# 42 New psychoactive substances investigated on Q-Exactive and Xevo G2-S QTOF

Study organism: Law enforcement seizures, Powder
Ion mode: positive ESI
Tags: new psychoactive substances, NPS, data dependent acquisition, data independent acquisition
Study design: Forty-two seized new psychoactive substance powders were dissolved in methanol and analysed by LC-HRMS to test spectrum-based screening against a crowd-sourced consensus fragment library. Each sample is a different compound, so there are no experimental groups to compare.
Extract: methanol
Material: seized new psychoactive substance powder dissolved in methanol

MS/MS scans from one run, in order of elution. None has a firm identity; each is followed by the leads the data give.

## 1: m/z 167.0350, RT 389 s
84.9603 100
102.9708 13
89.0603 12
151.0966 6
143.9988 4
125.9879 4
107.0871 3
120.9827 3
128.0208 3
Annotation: Probably not a sample metabolite as such: calcium adduct ion, CaC5H12O2Na+. Confidence 0.69.

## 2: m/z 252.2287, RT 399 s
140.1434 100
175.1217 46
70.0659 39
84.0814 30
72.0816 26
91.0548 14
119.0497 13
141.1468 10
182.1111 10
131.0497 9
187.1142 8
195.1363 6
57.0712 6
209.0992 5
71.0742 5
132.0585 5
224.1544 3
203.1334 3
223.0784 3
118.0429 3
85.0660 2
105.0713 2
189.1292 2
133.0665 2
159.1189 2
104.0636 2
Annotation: Fragments with one fitting formula: 72.0816 C4H10N+, 57.0712 C4H9+. Formula: undetermined. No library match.

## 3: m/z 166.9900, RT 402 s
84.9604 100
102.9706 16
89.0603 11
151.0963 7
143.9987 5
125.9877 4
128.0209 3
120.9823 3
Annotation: Likely inorganic or metal-containing ion. Confidence 0.80.

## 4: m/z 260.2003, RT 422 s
90.9772 100
260.2010 79 precursor
105.0703 51 C8H9+ (loss of C9H17NO)
140.1450 18 C9H18N+ (loss of C8H8O)
121.0664 16 C8H9O+ (loss of C9H17N)
119.0508 16 C8H7O+ (loss of C9H19N)
91.0553 9 C7H7+ (loss of C10H19NO)
189.1296 9 C13H17O+ (loss of C4H9N)
191.1089 6
106.0746 5
126.1283 5 C8H16N+ (loss of C9H10O)
133.0663 4 C9H9O+ (loss of C8H17N)
70.0663 4 C4H8N+ (loss of C13H18O)
72.0820 4 C4H10N+ (loss of C13H16O)
99.8729 4
129.0569 4
159.1031 4
57.0710 4
214.0090 4
95.0806 4
65.9364 3
58.9595 3
Annotation: Ion C17H26NO+, likely [M+H]+ of C17H25NO; structure open. Confidence 0.72.
Chance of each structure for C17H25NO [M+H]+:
alpha-Phpp, CCCCCC(C(=O)c1ccccc1)N1CCCC1 41%
something else 59%

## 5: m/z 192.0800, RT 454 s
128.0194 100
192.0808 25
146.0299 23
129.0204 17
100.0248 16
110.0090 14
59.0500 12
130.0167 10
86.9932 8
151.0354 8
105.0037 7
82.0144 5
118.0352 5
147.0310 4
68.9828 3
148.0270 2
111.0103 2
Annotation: Tentative composition C9H15KNO+. Another ion of the same compound would help confirm this. Much of the strong signal is not assigned to this ion.

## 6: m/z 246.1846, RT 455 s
246.1852 100 precursor
91.0548 52 C7H7+ (loss of C9H17NO)
140.1435 13 C9H18N+ (loss of C7H6O)
175.1123 12 C12H15O+ (loss of C4H9N)
105.0339 12 C7H5O+ (loss of C9H19N)
119.0496 9 C8H7O+ (loss of C8H17N)
70.0659 9 C4H8N+ (loss of C12H16O)
189.1171 4
105.0714 4 C8H9+ (loss of C8H15NO)
72.0819 4 C4H10N+ (loss of C12H14O)
244.1727 2
84.0821 2
92.0588 2
90.9779 2
57.0711 2
115.0402 2
100.1130 1
141.1474 1
107.0501 1
109.1021 1
107.8710 1
197.1239 1
Annotation: Tentatively alpha-PHP, CCCCC(C(=O)c1ccccc1)N1CCCC1 (C16H23NO, [M+H]+). Confidence 0.64.
Chance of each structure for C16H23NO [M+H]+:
alpha-PHP, CCCCC(C(=O)c1ccccc1)N1CCCC1 64%
4-methyl-1-phenyl-2-pyrrolidin-1-ylpentan-1-one, CC(C)CC(C(=O)c1ccccc1)N1CCCC1 4%
something else 32%

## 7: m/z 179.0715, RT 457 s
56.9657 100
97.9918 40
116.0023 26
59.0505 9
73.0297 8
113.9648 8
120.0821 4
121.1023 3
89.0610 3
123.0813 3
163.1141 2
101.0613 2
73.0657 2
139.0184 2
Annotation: Fragments with one fitting formula: 73.0297 C3H5O2+, 59.0505 C3H7O+. Formula: undetermined. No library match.

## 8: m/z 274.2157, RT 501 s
274.2163 100 precursor
91.0548 50 C7H7+ (loss of C11H21NO)
168.1749 16 C11H22N+ (loss of C7H6O)
70.0664 9 C4H8N+
105.0351 9 C7H5O+ (loss of C11H23N)
107.0507 6 C7H7O+ (loss of C11H21N)
119.0502 3 C8H7O+ (loss of C10H21N)
170.9593 3
72.0821 3 C4H10N+
203.1443 2 C14H19O+ (loss of C4H9N)
208.9574 2
152.9491 2
90.9777 2
255.1774 2
84.0820 2
167.1250 2
169.1800 2
85.1023 2
236.0643 2
108.0538 1
70.0630 1
102.9867 1
92.0591 1
76.0354 1
51.0061 1
Annotation: Tentatively PV9, CCCCCCC(C(=O)c1ccccc1)N1CCCC1 (C18H27NO, [M+H]+). Confidence 0.52.
Chance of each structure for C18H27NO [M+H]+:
PV9, CCCCCCC(C(=O)c1ccccc1)N1CCCC1 52%
something else 48%

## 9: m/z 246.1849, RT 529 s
246.1850 100 precursor
91.0548 51 C7H7+ (loss of C9H17NO)
140.1452 16 C9H18N+ (loss of C7H6O)
105.0352 15 C7H5O+ (loss of C9H19N)
175.1142 14
70.0665 12 C4H8N+ (loss of C12H16O)
119.0501 6 C8H7O+ (loss of C8H17N)
57.0711 5 C4H9+ (loss of C12H15NO)
115.0400 4
84.0821 4 C5H10N+ (loss of C11H14O)
95.0503 3 C6H7O+ (loss of C10H17N)
92.0587 3
90.9778 3
189.1012 3
107.0505 3 C7H7O+ (loss of C9H17N)
211.1368 3
189.1175 3
244.1714 3
85.9497 2
178.0827 2
174.8611 2
72.9855 2
106.0379 2
114.0577 2
50.9483 2
Annotation: Tentatively alpha-PHP, CCCCC(C(=O)c1ccccc1)N1CCCC1 (C16H23NO, [M+H]+). Likely class: Organooxygen compounds. Confidence 0.63.
Chance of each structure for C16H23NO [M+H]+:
alpha-PHP, CCCCC(C(=O)c1ccccc1)N1CCCC1 63%
4-methyl-1-phenyl-2-pyrrolidin-1-ylpentan-1-one, CC(C)CC(C(=O)c1ccccc1)N1CCCC1 4%
something else 33%

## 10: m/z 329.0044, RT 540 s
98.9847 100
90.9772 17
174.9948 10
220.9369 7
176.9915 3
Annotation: Likely inorganic or metal-containing ion. Confidence 0.80.

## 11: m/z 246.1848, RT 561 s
246.1853 100 precursor
91.0549 53 C7H7+ (loss of C9H17NO)
140.1451 13 C9H18N+ (loss of C7H6O)
175.1133 11 C12H15O+ (loss of C4H9N)
105.0349 10 C7H5O+ (loss of C9H19N)
70.0663 6 C4H8N+ (loss of C12H16O)
90.9777 5
119.0500 4 C8H7O+ (loss of C8H17N)
100.1134 4 C6H14N+ (loss of C10H10O)
87.0453 3
115.0402 3
156.8373 3
128.8420 3
123.1184 3 C9H15+ (loss of C7H9NO)
84.0819 3 C5H10N+ (loss of C11H14O)
Annotation: Tentatively alpha-PHP, CCCCC(C(=O)c1ccccc1)N1CCCC1 (C16H23NO, [M+H]+). Confidence 0.64.
Chance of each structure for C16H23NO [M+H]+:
alpha-PHP, CCCCC(C(=O)c1ccccc1)N1CCCC1 64%
4-methyl-1-phenyl-2-pyrrolidin-1-ylpentan-1-one, CC(C)CC(C(=O)c1ccccc1)N1CCCC1 4%
something else 32%

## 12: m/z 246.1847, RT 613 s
246.1850 100 precursor
91.0547 48 C7H7+ (loss of C9H17NO)
105.0351 14 C7H5O+ (loss of C9H19N)
140.1451 8 C9H18N+ (loss of C7H6O)
90.9780 7
175.1144 6
70.0666 6 C4H8N+ (loss of C12H16O)
203.2218 4
72.0819 4 C4H10N+ (loss of C12H14O)
223.0084 4
236.9700 4
222.8722 4
107.0875 3 C8H11+ (loss of C8H13NO)
148.1865 3
57.0712 3 C4H9+ (loss of C12H15NO)
50.0433 3
Annotation: Tentatively alpha-PHP, CCCCC(C(=O)c1ccccc1)N1CCCC1 (C16H23NO, [M+H]+). Likely class: Organooxygen compounds. Confidence 0.63.
Chance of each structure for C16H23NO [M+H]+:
alpha-PHP, CCCCC(C(=O)c1ccccc1)N1CCCC1 63%
4-methyl-1-phenyl-2-pyrrolidin-1-ylpentan-1-one, CC(C)CC(C(=O)c1ccccc1)N1CCCC1 4%
something else 33%

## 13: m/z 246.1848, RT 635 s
246.1851 100 precursor
91.0548 53 C7H7+ (loss of C9H17NO)
90.9780 16
105.0351 8 C7H5O+ (loss of C9H19N)
140.1447 7 C9H18N+ (loss of C7H6O)
70.0664 7 C4H8N+ (loss of C12H16O)
175.1136 6 C12H15O+ (loss of C4H9N)
57.0711 5 C4H9+ (loss of C12H15NO)
207.1033 5
92.1162 5
170.0206 5
116.0453 5
94.0949 5
58.0377 4
53.9318 4
Annotation: Tentatively alpha-PHP, CCCCC(C(=O)c1ccccc1)N1CCCC1 (C16H23NO, [M+H]+). Confidence 0.62.
Chance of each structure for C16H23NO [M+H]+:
alpha-PHP, CCCCC(C(=O)c1ccccc1)N1CCCC1 62%
4-methyl-1-phenyl-2-pyrrolidin-1-ylpentan-1-one, CC(C)CC(C(=O)c1ccccc1)N1CCCC1 4%
something else 34%

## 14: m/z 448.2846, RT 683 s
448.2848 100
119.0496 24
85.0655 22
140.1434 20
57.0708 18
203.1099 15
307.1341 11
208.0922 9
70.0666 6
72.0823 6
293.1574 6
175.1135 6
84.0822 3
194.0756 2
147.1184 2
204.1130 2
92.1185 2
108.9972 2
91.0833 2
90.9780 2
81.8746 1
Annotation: Fragments with one fitting formula: 147.1184 C11H15+, 140.1434 C9H18N+, 84.0822 C5H10N+, 72.0823 C4H10N+, 70.0666 C4H8N+, 57.0708 C4H9+. Formula: undetermined. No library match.

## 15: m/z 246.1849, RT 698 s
246.1855 100 precursor
91.0549 53 C7H7+ (loss of C9H17NO)
244.1697 30
105.0340 17 C7H5O+ (loss of C9H19N)
140.1453 15 C9H18N+ (loss of C7H6O)
175.1145 13
70.0665 11 C4H8N+ (loss of C12H16O)
119.0507 9 C8H7O+ (loss of C8H17N)
57.0712 4 C4H9+ (loss of C12H15NO)
72.0820 3 C4H10N+ (loss of C12H14O)
189.1160 2
105.0711 2 C8H9+ (loss of C8H15NO)
175.1012 2
141.1482 2
239.2785 2
75.8835 2
Annotation: Tentatively alpha-PHP, CCCCC(C(=O)c1ccccc1)N1CCCC1 (C16H23NO, [M+H]+). Likely class: Organooxygen compounds. Confidence 0.62.
Chance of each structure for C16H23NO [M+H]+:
alpha-PHP, CCCCC(C(=O)c1ccccc1)N1CCCC1 62%
4-methyl-1-phenyl-2-pyrrolidin-1-ylpentan-1-one, CC(C)CC(C(=O)c1ccccc1)N1CCCC1 4%
something else 34%

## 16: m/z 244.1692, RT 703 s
244.1696 100 precursor
91.0548 34 C7H7+ (loss of C9H15NO)
105.0338 26 C7H5O+ (loss of C9H17N)
70.0658 14 C4H8N+ (loss of C12H14O)
140.1451 8 C9H18N+ (loss of C7H4O)
175.1127 8 C12H15O+ (loss of C4H7N)
119.0507 7 C8H7O+ (loss of C8H15N)
216.1780 2
92.1170 2
188.1087 2 C12H14NO+ (loss of C4H8)
162.9083 2
242.1564 2
106.9519 2
72.0821 2 C4H10N+ (loss of C12H12O)
57.0710 2 C4H9+ (loss of C12H13NO)
189.1162 2
129.0708 1 C10H9+ (loss of C6H13NO)
138.1284 1 C9H16N+ (loss of C7H6O)
105.0715 1 C8H9+ (loss of C8H13NO)
107.9675 1
219.0162 1
67.0142 1
87.0459 1
51.9740 1
66.9315 1
Annotation: Tentative composition C16H22NO+. Confidence 0.87.

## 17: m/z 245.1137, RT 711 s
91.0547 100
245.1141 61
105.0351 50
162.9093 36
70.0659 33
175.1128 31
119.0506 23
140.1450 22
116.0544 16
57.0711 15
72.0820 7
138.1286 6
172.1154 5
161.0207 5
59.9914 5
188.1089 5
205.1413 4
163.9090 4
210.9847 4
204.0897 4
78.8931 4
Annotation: Fragments with one fitting formula: 91.0547 C7H7+, 72.0820 C4H10N+, 70.0659 C4H8N+, 57.0711 C4H9+. Formula: undetermined. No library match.

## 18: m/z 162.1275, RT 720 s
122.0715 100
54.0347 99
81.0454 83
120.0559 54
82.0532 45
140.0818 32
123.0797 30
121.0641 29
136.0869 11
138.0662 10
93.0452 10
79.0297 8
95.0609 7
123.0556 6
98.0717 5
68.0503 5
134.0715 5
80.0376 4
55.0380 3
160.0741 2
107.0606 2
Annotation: Fragments with one fitting formula: 54.0347 C3H4N+. Formula: undetermined. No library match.
